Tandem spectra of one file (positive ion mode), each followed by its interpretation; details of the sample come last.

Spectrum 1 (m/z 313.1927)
215.0836 100 C10H16O3P+
271.1455 27 C14H24O3P+
242.2321 7
258.9373 6
103.9916 6
53.0032 5
ID: Ion C17H30O3P+, likely [M+H]+ of C17H29O3P; structure open. (p = 0.72). tR 18.7 min.

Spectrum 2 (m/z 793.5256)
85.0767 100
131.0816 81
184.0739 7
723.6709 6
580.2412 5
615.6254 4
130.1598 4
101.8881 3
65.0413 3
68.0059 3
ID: Small ions: 131.0816 C5H11N2O2+, 85.0767 C4H9N2+. tR 18.7 min.

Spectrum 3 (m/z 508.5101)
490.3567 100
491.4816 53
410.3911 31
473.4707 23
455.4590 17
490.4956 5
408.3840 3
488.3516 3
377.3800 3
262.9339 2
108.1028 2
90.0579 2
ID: Neutral losses: NH3 to 491.4816, H2O + NH3 to 473.4707. tR 18.7 min.

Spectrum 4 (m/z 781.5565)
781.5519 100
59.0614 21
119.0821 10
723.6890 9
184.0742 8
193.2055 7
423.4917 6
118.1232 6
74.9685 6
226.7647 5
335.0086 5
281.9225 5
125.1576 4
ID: Small ions: 119.0821 C4H11N2O2+, 118.1232 C6H16NO+. tR 18.8 min.

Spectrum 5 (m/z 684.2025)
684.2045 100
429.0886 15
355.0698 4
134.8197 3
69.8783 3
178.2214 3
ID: Reads as siloxane background ion. A better scan would help confirm this. (p = 0.93). tR 18.8 min.

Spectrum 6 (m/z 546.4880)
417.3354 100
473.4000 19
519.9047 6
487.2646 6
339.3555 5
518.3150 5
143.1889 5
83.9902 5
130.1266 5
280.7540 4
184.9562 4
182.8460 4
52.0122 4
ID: Candidate ion formulas, none certain: C35H64NO3+ (37% of fragment height). tR 18.8 min.

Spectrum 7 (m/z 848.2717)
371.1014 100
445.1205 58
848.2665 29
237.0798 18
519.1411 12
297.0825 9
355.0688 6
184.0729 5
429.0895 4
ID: Reads as siloxane background ion. A better scan would help confirm this. (p = 0.93). tR 18.8 min.

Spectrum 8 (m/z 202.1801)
202.1802 100 C11H24NO2+ precursor
102.0918 53 C5H12NO+
71.0632 25
100.1127 15 C6H14N+
141.9590 13
113.9642 12
71.0591 7
118.9431 4
159.9686 4
136.9533 3
177.9580 3
87.9631 2
60.9746 2
50.9024 2
ID: Tentative composition C11H24NO2+. A better scan would help confirm this. (p = 0.74). tR 18.9 min.
Candidates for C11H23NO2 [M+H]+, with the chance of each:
4-Hydroxy-1-(2-hydroxyethyl)-2,2,6,6-tetramethylpiperidine, CC1(C)CC(O)CC(C)(C)N1CCO: 13%
other: 87%

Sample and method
Acquired on: Q Exactive
Preparation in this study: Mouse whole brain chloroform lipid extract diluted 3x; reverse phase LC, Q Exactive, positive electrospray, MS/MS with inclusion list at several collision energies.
Sample: material: lipid standard mix; run type: standard
Project: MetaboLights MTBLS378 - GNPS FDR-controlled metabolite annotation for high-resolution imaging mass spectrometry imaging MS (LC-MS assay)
